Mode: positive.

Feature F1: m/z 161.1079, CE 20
41.028 | 10
44.050 | 63 C2H6N+ (loss of C8H7N)
60.044 | 11
72.081 | 20 C4H10N+ (loss of C6H3N)
73.962 | 11
87.032 | 27
98.060 | 18
115.095 | 19
116.071 | 41
118.065 | 14 C8H8N+ (loss of C2H5N)
119.069 | 20
144.081 | 75 C10H10N+ (loss of NH3)
161.108 | 999 C10H13N2+ precursor
What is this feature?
Ion C10H13N2+, likely [M+H]+ of C10H12N2; structure open. Confidence 0.84.
Ranked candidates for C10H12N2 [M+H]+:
10% Tryptamine, NCCc1c[nH]c2ccccc12
6% 4-methyl-4,5-dihydro-1H-1,3-benzodiazepine, CC1Cc2ccccc2NC=N1
4% (2-methyl-3H-indol-5-yl)methanamine, CC1=Nc2ccc(CN)cc2C1
4% Anatabine, C1=CCC(c2cccnc2)NC1
76% none of these

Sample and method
Source: Bacteroides uniformis
Acquired on: Thermo Orbitrap Exploris 480
Material: culture supernatant
Strain: strain E5
Medium: tryptic soy broth
Sample metadata: condition: Control; chromatography: Reversed phase; CORTECS UPLC T3 (50 x 2.1mm, 1.6um); sample source: Human gut bacteria
Data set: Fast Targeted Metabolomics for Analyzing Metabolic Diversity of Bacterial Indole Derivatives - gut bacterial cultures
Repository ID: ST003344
